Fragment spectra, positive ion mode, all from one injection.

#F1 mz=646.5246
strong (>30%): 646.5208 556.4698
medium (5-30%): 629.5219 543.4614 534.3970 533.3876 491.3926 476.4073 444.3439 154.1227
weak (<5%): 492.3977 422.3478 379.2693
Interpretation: Tentative formulas, best first: C36H72NO8+ (92% of fragment height). RT = 22.6 min

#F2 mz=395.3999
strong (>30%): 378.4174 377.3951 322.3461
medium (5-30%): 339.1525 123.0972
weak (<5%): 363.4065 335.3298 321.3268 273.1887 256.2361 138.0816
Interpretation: Composition C25H51N2O+; not identified further. A better scan would help confirm this. Much of the strong signal is not assigned to this ion. RT = 22.4 min

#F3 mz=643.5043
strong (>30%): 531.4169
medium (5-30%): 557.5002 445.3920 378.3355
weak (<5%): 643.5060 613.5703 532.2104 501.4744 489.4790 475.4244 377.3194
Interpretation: Reads as inorganic or metal-containing ion. A better scan would help confirm this. (p = 0.70). RT = 22.4 min

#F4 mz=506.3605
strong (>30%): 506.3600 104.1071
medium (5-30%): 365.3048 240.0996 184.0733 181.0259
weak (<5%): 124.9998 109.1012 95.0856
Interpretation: C26H53NO6P+; most likely C26H52NO6P as [M+H]+. No structure assigned. Likely class: Glycerophospholipids. (p = 0.98). RT = 22.5 min.
Peaks:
506.3600: precursor
365.3048: C23H41O3+ (loss of C3H12NO3P)
240.0996: C8H19NO5P+
184.0733: C5H15NO4P+
181.0259: C5H10O5P+
124.9998: C2H6O4P+
104.1071: C5H14NO+

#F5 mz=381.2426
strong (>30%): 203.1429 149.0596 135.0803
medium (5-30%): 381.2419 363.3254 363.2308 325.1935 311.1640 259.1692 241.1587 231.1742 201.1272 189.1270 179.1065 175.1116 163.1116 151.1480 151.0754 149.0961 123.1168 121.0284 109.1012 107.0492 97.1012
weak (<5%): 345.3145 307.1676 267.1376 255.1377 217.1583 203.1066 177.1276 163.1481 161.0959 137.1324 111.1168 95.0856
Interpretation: Best ion formula, uncertain: C25H33O3+. (p = 0.89). RT = 22.5 min.
Peaks:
381.2419: precursor
363.2308: C25H31O2+ (loss of H2O)
311.1640: C20H23O3+ (loss of C5H10)
259.1692: C17H23O2+ (loss of C8H10O)
241.1587: C17H21O+ (loss of C8H12O2)
231.1742: C16H23O+ (loss of C9H10O2)
217.1583: C15H21O+ (loss of C10H12O2)
203.1429: C14H19O+ (loss of C11H14O2)
203.1066: C13H15O2+ (loss of C12H18O)
201.1272: C14H17O+ (loss of C11H16O2)
189.1270: C13H17O+ (loss of C12H16O2)
179.1065: C11H15O2+
175.1116: C12H15O+
163.1116: C11H15O+
151.1480: C11H19+
151.0754: C9H11O2+
149.0961: C10H13O+
149.0596: C9H9O2+
135.0803: C9H11O+
123.1168: C9H15+
121.0284: C7H5O2+
109.1012: C8H13+
107.0492: C7H7O+
97.1012: C7H13+
95.0856: C7H11+

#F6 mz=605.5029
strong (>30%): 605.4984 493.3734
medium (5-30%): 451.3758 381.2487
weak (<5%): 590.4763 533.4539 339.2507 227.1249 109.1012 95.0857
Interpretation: Reads as inorganic or metal-containing ion. A better scan would help confirm this. (p = 0.66). RT = 22.4 min

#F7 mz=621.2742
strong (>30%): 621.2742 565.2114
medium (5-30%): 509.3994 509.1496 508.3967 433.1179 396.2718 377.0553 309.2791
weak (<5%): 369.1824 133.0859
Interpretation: Tentative formulas, best first: C35H39F2N2O6+ (82% of fragment height). Losses from the precursor: C4H8 to 565.2114. RT = 22.5 min

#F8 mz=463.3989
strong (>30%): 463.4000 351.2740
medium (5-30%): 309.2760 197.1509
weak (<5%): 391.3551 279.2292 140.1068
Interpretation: Tentative formulas, best first: C27H51N4O2+ (96% of fragment height). RT = 22.7 min

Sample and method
Organism: Homo sapiens
Acquired on: LTQ Orbitrap Velos
Treatment: mock infection
Time: 36 h
Method: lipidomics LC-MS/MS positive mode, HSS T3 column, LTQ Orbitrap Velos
Material: primary human airway epithelial cells
Study: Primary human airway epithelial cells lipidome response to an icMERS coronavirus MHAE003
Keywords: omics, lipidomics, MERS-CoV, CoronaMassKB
